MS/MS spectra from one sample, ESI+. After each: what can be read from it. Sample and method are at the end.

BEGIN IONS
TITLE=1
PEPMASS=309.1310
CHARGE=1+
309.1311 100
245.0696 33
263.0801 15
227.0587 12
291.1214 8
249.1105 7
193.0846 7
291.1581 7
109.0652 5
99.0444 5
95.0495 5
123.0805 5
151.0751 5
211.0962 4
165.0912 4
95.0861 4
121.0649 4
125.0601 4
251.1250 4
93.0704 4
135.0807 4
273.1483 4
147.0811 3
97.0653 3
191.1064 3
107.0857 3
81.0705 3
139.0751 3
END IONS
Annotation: Tentative composition C14H22NaO6+. Observed at 308 s.
Peak formulas, by exact mass: 81.0705 C6H9+; 93.0704 C7H9+; 95.0495 C6H7O+; 95.0861 C7H11+; 97.0653 C6H9O+; 99.0444 C5H7O2+; 107.0857 C8H11+; 109.0652 C7H9O+; 121.0649 C8H9O+ (C6H13NaO5 lost); 125.0601 C7H9O2+ (C7H13NaO4 lost); 135.0807 C9H11O+ (C5H11NaO5 lost); 139.0751 C8H11O2+ (C6H11NaO4 lost); 147.0811 C10H11O+ (C4H11NaO5 lost); 151.0751 C9H11O2+ (C5H11NaO4 lost); 165.0912 C10H13O2+ (C4H9NaO4 lost); 191.1064 C12H15O2+ (C2H7NaO4 lost); 193.0846 C9H14NaO3+ (C5H8O3 lost); 211.0962 C11H15O4+ (C3H7NaO2 lost); 249.1105 C12H18NaO4+ (C2H4O2 lost); 291.1214 C14H20NaO5+ (H2O lost); 309.1311 C14H22NaO6+ precursor

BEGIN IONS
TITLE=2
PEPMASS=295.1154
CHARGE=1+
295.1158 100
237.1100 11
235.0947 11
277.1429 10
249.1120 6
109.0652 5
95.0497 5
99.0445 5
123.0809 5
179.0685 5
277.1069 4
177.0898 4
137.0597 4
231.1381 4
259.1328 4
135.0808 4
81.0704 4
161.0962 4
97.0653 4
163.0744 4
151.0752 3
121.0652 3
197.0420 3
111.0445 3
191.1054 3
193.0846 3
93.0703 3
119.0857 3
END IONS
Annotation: Likely formula C13H20O6 ([M+Na]+, ion C13H20NaO6+). Observed at 309 s.
Peak formulas, by exact mass: 81.0704 C6H9+; 93.0703 C7H9+; 95.0497 C6H7O+; 97.0653 C6H9O+ (C7H11NaO5 lost); 99.0445 C5H7O2+ (C8H13NaO4 lost); 109.0652 C7H9O+ (C6H11NaO5 lost); 111.0445 C6H7O2+ (C7H13NaO4 lost); 119.0857 C9H11+ (C4H9NaO6 lost); 121.0652 C8H9O+ (C5H11NaO5 lost); 135.0808 C9H11O+ (C4H9NaO5 lost); 137.0597 C8H9O2+ (C5H11NaO4 lost); 151.0752 C9H11O2+ (C4H9NaO4 lost); 161.0962 C11H13O+ (C2H7NaO5 lost); 163.0744 C8H12NaO2+ (C5H8O4 lost); 177.0898 C9H14NaO2+ (C4H6O4 lost); 179.0685 C8H12NaO3+ (C5H8O3 lost); 191.1054 C10H16NaO2+ (C3H4O4 lost); 193.0846 C9H14NaO3+ (C4H6O3 lost); 197.0420 C7H10NaO5+ (C6H10O lost); 235.0947 C11H16NaO4+ (C2H4O2 lost); 237.1100 C11H18NaO4+ (C2H2O2 lost); 295.1158 C13H20NaO6+ precursor

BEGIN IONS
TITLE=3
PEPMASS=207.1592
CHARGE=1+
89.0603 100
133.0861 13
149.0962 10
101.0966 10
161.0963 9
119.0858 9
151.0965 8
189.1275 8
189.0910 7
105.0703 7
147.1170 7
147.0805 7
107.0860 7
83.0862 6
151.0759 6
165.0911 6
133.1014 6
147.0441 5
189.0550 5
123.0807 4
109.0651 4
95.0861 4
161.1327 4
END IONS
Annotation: Likely Triethylene glycol monobutyl ether, CCCCOCCOCCOCCO or a close isomer (C10H22O4, [M+H]+). Observed at 309 s.
Peak formulas, by exact mass: 83.0862 C6H11+ (C4H12O4 lost); 89.0603 C4H9O2+ (C6H14O2 lost); 95.0861 C7H11+ (C3H12O4 lost); 101.0966 C6H13O+ (C4H10O3 lost); 105.0703 C8H9+ (C2H14O4 lost); 107.0860 C8H11+ (C2H12O4 lost); 109.0651 C7H9O+ (C3H14O3 lost); 119.0858 C9H11+ (CH12O4 lost); 133.0861 C6H13O3+ (C4H10O lost); 151.0965 C6H15O4+ (C4H8 lost)
Ranked candidates for C10H22O4 [M+H]+: Triethylene glycol monobutyl ether, CCCCOCCOCCOCCO (0.27); not listed (0.73)

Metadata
Species named by the depositors: Lingulodinium
MS platform: Q Exactive
Study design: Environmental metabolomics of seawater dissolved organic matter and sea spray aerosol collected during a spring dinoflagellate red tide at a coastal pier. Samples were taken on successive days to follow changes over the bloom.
Run details: material: sea spray aerosol (PPL extracted); setting: coastal pier, red tide bloom; method: positive mode
Data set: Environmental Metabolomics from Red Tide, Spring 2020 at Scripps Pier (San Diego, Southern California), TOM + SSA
